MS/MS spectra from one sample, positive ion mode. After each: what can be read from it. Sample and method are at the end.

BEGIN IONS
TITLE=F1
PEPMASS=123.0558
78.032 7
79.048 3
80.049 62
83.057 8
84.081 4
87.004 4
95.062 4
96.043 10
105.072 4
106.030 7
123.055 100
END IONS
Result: [M+H]+ of C6H6N2O, probably Nicotinamide, NC(=O)c1cccnc1. Class: Pyridines and derivatives. Retention time: 4.8 min.
Possible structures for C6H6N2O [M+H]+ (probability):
- Nicotinamide, NC(=O)c1cccnc1 0.87
- none of these 0.13
Assigned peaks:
- 78.032: C5H4N+ loss of CH3NO
- 80.049: C5H6N+ loss of HNCO
- 96.043: C5H6NO+ loss of HCN
- 106.030: C6H4NO+ loss of NH3
- 123.055: C6H7N2O+ precursor

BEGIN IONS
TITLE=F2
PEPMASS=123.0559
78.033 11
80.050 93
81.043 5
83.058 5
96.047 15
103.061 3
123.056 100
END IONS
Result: [M+H]+ of C6H6N2O, probably Nicotinamide, NC(=O)c1cccnc1. Retention time: 4.9 min.
Possible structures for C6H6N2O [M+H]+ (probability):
- Nicotinamide, NC(=O)c1cccnc1 0.88
- none of these 0.12
Assigned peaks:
- 78.033: C5H4N+ loss of CH3NO
- 80.050: C5H6N+ loss of HNCO
- 123.056: C6H7N2O+ precursor

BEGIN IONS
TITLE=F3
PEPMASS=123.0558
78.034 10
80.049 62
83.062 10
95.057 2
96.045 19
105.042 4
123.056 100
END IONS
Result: [M+H]+ of C6H6N2O, probably Nicotinamide, NC(=O)c1cccnc1. Retention time: 4.9 min.
Possible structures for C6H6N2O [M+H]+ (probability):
- Nicotinamide, NC(=O)c1cccnc1 0.89
- none of these 0.11
Assigned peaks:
- 78.034: C5H4N+ loss of CH3NO
- 80.049: C5H6N+ loss of HNCO
- 96.045: C5H6NO+ loss of HCN
- 123.056: C6H7N2O+ precursor

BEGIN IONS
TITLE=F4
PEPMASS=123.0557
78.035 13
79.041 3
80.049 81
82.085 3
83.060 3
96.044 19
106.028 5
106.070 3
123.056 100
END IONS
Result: [M+H]+ of C6H6N2O, probably Nicotinamide, NC(=O)c1cccnc1. Retention time: 5.1 min.
Possible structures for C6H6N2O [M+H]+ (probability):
- Nicotinamide, NC(=O)c1cccnc1 0.90
- none of these 0.10
Assigned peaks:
- 78.035: C5H4N+ loss of CH3NO
- 80.049: C5H6N+ loss of HNCO
- 96.044: C5H6NO+ loss of HCN
- 106.028: C6H4NO+ loss of NH3
- 123.056: C6H7N2O+ precursor

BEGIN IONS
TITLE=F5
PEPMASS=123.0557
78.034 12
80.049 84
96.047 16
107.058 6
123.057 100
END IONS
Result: [M+H]+ of C6H6N2O, probably Nicotinamide, NC(=O)c1cccnc1. Class: Pyridines and derivatives. Retention time: 4.8 min.
Possible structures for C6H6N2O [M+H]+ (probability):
- Nicotinamide, NC(=O)c1cccnc1 0.89
- none of these 0.11
Assigned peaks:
- 78.034: C5H4N+ loss of CH3NO
- 80.049: C5H6N+ loss of HNCO
- 123.057: C6H7N2O+ precursor

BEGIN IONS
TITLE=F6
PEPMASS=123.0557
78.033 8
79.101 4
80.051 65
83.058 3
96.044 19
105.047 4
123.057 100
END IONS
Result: [M+H]+ of C6H6N2O, probably Nicotinamide, NC(=O)c1cccnc1. Retention time: 4.7 min.
Possible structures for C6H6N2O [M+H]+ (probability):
- Nicotinamide, NC(=O)c1cccnc1 0.89
- none of these 0.11
Assigned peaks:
- 78.033: C5H4N+ loss of CH3NO
- 80.051: C5H6N+ loss of HNCO
- 96.044: C5H6NO+ loss of HCN
- 123.057: C6H7N2O+ precursor

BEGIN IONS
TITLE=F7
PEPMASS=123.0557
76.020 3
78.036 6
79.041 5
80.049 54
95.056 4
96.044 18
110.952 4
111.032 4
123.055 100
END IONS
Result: [M+H]+ of C6H6N2O, probably Nicotinamide, NC(=O)c1cccnc1. Class: Pyridines and derivatives. Retention time: 4.9 min.
Possible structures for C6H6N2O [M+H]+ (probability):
- Nicotinamide, NC(=O)c1cccnc1 0.89
- none of these 0.11
Assigned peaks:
- 80.049: C5H6N+ loss of HNCO
- 96.044: C5H6NO+ loss of HCN
- 123.055: C6H7N2O+ precursor

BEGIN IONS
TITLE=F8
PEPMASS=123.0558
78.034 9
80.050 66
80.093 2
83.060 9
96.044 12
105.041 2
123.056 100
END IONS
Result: [M+H]+ of C6H6N2O, probably Nicotinamide, NC(=O)c1cccnc1. Class: Pyridines and derivatives. Retention time: 5.0 min.
Possible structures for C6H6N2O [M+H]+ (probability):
- Nicotinamide, NC(=O)c1cccnc1 0.89
- none of these 0.11
Assigned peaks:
- 78.034: C5H4N+ loss of CH3NO
- 80.050: C5H6N+ loss of HNCO
- 96.044: C5H6NO+ loss of HCN
- 123.056: C6H7N2O+ precursor

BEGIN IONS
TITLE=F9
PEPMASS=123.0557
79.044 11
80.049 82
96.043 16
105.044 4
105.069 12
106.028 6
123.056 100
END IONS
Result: [M+H]+ of C6H6N2O, probably Nicotinamide, NC(=O)c1cccnc1. Class: Pyridines and derivatives. Retention time: 5.0 min.
Possible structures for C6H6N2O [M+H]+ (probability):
- Nicotinamide, NC(=O)c1cccnc1 0.87
- none of these 0.13
Assigned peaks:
- 80.049: C5H6N+ loss of HNCO
- 105.044: C6H5N2+ loss of H2O
- 106.028: C6H4NO+ loss of NH3
- 123.056: C6H7N2O+ precursor

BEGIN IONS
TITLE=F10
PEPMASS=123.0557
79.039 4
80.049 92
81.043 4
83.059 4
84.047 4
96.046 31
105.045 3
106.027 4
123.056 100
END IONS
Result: [M+H]+ of C6H6N2O, probably Nicotinamide, NC(=O)c1cccnc1. Retention time: 5.0 min.
Possible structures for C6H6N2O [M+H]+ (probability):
- Nicotinamide, NC(=O)c1cccnc1 0.88
- none of these 0.12
Assigned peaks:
- 80.049: C5H6N+ loss of HNCO
- 96.046: C5H6NO+ loss of HCN
- 123.056: C6H7N2O+ precursor

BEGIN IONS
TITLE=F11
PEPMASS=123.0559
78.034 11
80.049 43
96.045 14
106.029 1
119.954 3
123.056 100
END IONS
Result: [M+H]+ of C6H6N2O, probably Nicotinamide, NC(=O)c1cccnc1. Retention time: 4.7 min.
Possible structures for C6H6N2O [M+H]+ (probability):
- Nicotinamide, NC(=O)c1cccnc1 0.90
- none of these 0.10
Assigned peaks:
- 78.034: C5H4N+ loss of CH3NO
- 80.049: C5H6N+ loss of HNCO
- 96.045: C5H6NO+ loss of HCN
- 123.056: C6H7N2O+ precursor

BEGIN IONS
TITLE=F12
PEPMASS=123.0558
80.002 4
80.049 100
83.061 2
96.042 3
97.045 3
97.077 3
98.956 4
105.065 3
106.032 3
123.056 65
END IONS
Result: [M+H]+ of C6H6N2O, probably Nicotinamide, NC(=O)c1cccnc1. A better scan would help confirm this. Retention time: 5.0 min.
Possible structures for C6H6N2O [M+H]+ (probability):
- Nicotinamide, NC(=O)c1cccnc1 0.82
- none of these 0.18
Assigned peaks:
- 80.049: C5H6N+ loss of HNCO
- 123.056: C6H7N2O+ precursor

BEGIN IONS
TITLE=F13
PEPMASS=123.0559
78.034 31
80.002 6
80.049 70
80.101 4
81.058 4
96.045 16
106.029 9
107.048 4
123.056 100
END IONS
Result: [M+H]+ of C6H6N2O, probably Nicotinamide, NC(=O)c1cccnc1. Retention time: 4.8 min.
Possible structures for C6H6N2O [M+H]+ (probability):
- Nicotinamide, NC(=O)c1cccnc1 0.89
- none of these 0.11
Assigned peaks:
- 78.034: C5H4N+ loss of CH3NO
- 80.049: C5H6N+ loss of HNCO
- 96.045: C5H6NO+ loss of HCN
- 106.029: C6H4NO+ loss of NH3
- 123.056: C6H7N2O+ precursor

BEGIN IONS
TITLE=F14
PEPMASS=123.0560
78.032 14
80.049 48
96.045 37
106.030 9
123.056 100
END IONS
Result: [M+H]+ of C6H6N2O, probably Nicotinamide, NC(=O)c1cccnc1. Class: Pyridines and derivatives. Retention time: 4.7 min.
Possible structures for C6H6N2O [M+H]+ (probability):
- Nicotinamide, NC(=O)c1cccnc1 0.90
- none of these 0.10
Assigned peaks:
- 78.032: C5H4N+ loss of CH3NO
- 80.049: C5H6N+ loss of HNCO
- 96.045: C5H6NO+ loss of HCN
- 106.030: C6H4NO+ loss of NH3
- 123.056: C6H7N2O+ precursor

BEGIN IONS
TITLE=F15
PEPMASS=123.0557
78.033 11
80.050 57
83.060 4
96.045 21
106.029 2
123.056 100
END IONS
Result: [M+H]+ of C6H6N2O, probably Nicotinamide, NC(=O)c1cccnc1. Retention time: 4.8 min.
Possible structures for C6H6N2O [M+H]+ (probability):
- Nicotinamide, NC(=O)c1cccnc1 0.90
- none of these 0.10
Assigned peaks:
- 78.033: C5H4N+ loss of CH3NO
- 80.050: C5H6N+ loss of HNCO
- 96.045: C5H6NO+ loss of HCN
- 106.029: C6H4NO+ loss of NH3
- 123.056: C6H7N2O+ precursor

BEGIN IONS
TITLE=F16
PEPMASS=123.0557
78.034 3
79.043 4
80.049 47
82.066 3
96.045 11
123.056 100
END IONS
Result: [M+H]+ of C6H6N2O, probably Nicotinamide, NC(=O)c1cccnc1. Retention time: 5.0 min.
Possible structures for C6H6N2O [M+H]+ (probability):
- Nicotinamide, NC(=O)c1cccnc1 0.89
- none of these 0.11
Assigned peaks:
- 78.034: C5H4N+ loss of CH3NO
- 80.049: C5H6N+ loss of HNCO
- 96.045: C5H6NO+ loss of HCN
- 123.056: C6H7N2O+ precursor

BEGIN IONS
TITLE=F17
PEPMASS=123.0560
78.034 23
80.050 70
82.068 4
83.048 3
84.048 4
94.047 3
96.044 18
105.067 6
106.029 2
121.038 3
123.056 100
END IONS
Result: [M+H]+ of C6H6N2O, probably Nicotinamide, NC(=O)c1cccnc1. A better scan would help confirm this. Retention time: 5.1 min.
Possible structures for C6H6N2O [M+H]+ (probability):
- Nicotinamide, NC(=O)c1cccnc1 0.82
- none of these 0.18
Assigned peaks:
- 78.034: C5H4N+ loss of CH3NO
- 80.050: C5H6N+ loss of HNCO
- 83.048: C5H7O+ loss of CN2
- 96.044: C5H6NO+ loss of HCN
- 123.056: C6H7N2O+ precursor

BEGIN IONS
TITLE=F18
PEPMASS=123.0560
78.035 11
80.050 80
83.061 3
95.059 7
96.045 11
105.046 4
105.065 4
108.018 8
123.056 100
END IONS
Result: [M+H]+ of C6H6N2O, probably Nicotinamide, NC(=O)c1cccnc1. Retention time: 4.8 min.
Possible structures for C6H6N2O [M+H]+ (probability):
- Nicotinamide, NC(=O)c1cccnc1 0.88
- none of these 0.12
Assigned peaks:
- 78.035: C5H4N+ loss of CH3NO
- 80.050: C5H6N+ loss of HNCO
- 95.059: C5H7N2+ loss of CO
- 96.045: C5H6NO+ loss of HCN
- 105.046: C6H5N2+ loss of H2O
- 123.056: C6H7N2O+ precursor

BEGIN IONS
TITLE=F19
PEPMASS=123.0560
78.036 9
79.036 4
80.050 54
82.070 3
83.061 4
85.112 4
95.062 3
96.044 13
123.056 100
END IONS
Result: [M+H]+ of C6H6N2O, probably Nicotinamide, NC(=O)c1cccnc1. Class: Pyridines and derivatives. Retention time: 4.6 min.
Possible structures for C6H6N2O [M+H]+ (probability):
- Nicotinamide, NC(=O)c1cccnc1 0.88
- none of these 0.12
Assigned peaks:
- 80.050: C5H6N+ loss of HNCO
- 95.062: C5H7N2+ loss of CO
- 96.044: C5H6NO+ loss of HCN
- 123.056: C6H7N2O+ precursor

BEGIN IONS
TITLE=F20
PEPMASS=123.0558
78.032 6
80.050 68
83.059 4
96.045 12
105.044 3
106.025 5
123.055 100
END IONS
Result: [M+H]+ of C6H6N2O, probably Nicotinamide, NC(=O)c1cccnc1. Class: Pyridines and derivatives. Retention time: 4.7 min.
Possible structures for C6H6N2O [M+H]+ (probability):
- Nicotinamide, NC(=O)c1cccnc1 0.90
- none of these 0.10
Assigned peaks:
- 80.050: C5H6N+ loss of HNCO
- 96.045: C5H6NO+ loss of HCN
- 123.055: C6H7N2O+ precursor

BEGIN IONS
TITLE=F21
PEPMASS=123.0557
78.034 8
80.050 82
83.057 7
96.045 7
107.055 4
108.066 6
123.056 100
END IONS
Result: [M+H]+ of C6H6N2O, probably Nicotinamide, NC(=O)c1cccnc1. Class: Pyridines and derivatives. Retention time: 4.7 min.
Possible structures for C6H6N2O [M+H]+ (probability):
- Nicotinamide, NC(=O)c1cccnc1 0.87
- none of these 0.13
Assigned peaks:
- 78.034: C5H4N+ loss of CH3NO
- 80.050: C5H6N+ loss of HNCO
- 96.045: C5H6NO+ loss of HCN
- 123.056: C6H7N2O+ precursor

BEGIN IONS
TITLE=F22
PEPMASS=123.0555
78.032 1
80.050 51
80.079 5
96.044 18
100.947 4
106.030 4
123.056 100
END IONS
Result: [M+H]+ of C6H6N2O, probably Nicotinamide, NC(=O)c1cccnc1. Class: Pyridines and derivatives. Retention time: 4.8 min.
Possible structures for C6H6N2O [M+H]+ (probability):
- Nicotinamide, NC(=O)c1cccnc1 0.88
- none of these 0.12
Assigned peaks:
- 80.050: C5H6N+ loss of HNCO
- 96.044: C5H6NO+ loss of HCN
- 106.030: C6H4NO+ loss of NH3
- 123.056: C6H7N2O+ precursor

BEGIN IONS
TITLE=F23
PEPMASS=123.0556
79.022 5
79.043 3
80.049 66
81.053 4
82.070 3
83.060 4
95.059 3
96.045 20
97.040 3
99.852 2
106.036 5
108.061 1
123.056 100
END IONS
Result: [M+H]+ of C6H6N2O, probably Nicotinamide, NC(=O)c1cccnc1. Class: Pyridines and derivatives. A better scan would help confirm this. Retention time: 4.9 min.
Possible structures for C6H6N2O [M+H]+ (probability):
- Nicotinamide, NC(=O)c1cccnc1 0.85
- none of these 0.15
Assigned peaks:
- 80.049: C5H6N+ loss of HNCO
- 96.045: C5H6NO+ loss of HCN
- 97.040: C4H5N2O+ loss of C2H2
- 123.056: C6H7N2O+ precursor

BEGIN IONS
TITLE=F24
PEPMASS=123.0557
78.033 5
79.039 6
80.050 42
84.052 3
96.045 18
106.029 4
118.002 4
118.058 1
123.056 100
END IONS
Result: [M+H]+ of C6H6N2O, probably Nicotinamide, NC(=O)c1cccnc1. Class: Pyridines and derivatives. Retention time: 4.7 min.
Possible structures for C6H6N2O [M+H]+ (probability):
- Nicotinamide, NC(=O)c1cccnc1 0.89
- none of these 0.11
Assigned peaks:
- 78.033: C5H4N+ loss of CH3NO
- 80.050: C5H6N+ loss of HNCO
- 96.045: C5H6NO+ loss of HCN
- 106.029: C6H4NO+ loss of NH3
- 123.056: C6H7N2O+ precursor

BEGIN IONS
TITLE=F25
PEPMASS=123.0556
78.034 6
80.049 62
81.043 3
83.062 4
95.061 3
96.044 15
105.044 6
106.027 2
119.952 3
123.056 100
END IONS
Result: [M+H]+ of C6H6N2O, probably Nicotinamide, NC(=O)c1cccnc1. Retention time: 5.1 min.
Possible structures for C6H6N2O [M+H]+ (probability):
- Nicotinamide, NC(=O)c1cccnc1 0.89
- none of these 0.11
Assigned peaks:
- 78.034: C5H4N+ loss of CH3NO
- 80.049: C5H6N+ loss of HNCO
- 95.061: C5H7N2+ loss of CO
- 96.044: C5H6NO+ loss of HCN
- 105.044: C6H5N2+ loss of H2O
- 123.056: C6H7N2O+ precursor

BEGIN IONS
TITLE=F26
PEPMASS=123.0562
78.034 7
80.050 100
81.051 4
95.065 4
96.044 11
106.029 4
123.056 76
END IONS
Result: [M+H]+ of C6H6N2O, probably Nicotinamide, NC(=O)c1cccnc1. Retention time: 4.9 min.
Possible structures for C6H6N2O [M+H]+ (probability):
- Nicotinamide, NC(=O)c1cccnc1 0.90
- none of these 0.10
Assigned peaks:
- 78.034: C5H4N+ loss of CH3NO
- 80.050: C5H6N+ loss of HNCO
- 96.044: C5H6NO+ loss of HCN
- 106.029: C6H4NO+ loss of NH3
- 123.056: C6H7N2O+ precursor

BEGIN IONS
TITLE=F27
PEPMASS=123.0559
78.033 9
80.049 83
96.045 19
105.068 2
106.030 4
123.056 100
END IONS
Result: [M+H]+ of C6H6N2O, probably Nicotinamide, NC(=O)c1cccnc1. Retention time: 4.9 min.
Possible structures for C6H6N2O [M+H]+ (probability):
- Nicotinamide, NC(=O)c1cccnc1 0.90
- none of these 0.10
Assigned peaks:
- 78.033: C5H4N+ loss of CH3NO
- 80.049: C5H6N+ loss of HNCO
- 96.045: C5H6NO+ loss of HCN
- 106.030: C6H4NO+ loss of NH3
- 123.056: C6H7N2O+ precursor

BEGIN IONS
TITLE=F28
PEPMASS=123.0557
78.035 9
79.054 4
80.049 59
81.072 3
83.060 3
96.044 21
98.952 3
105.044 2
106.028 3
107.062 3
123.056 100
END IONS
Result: [M+H]+ of C6H6N2O, probably Nicotinamide, NC(=O)c1cccnc1. Retention time: 5.0 min.
Possible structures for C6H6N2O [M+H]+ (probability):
- Nicotinamide, NC(=O)c1cccnc1 0.89
- none of these 0.11
Assigned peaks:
- 78.035: C5H4N+ loss of CH3NO
- 80.049: C5H6N+ loss of HNCO
- 96.044: C5H6NO+ loss of HCN
- 106.028: C6H4NO+ loss of NH3
- 123.056: C6H7N2O+ precursor

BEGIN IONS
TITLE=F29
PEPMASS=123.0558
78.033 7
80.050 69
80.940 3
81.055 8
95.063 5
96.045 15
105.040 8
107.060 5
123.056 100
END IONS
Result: [M+H]+ of C6H6N2O, probably Nicotinamide, NC(=O)c1cccnc1. Retention time: 4.8 min.
Possible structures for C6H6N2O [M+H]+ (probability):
- Nicotinamide, NC(=O)c1cccnc1 0.88
- none of these 0.12
Assigned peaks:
- 78.033: C5H4N+ loss of CH3NO
- 80.050: C5H6N+ loss of HNCO
- 96.045: C5H6NO+ loss of HCN
- 123.056: C6H7N2O+ precursor

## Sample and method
Instrument: maXis
Run type: blank
Data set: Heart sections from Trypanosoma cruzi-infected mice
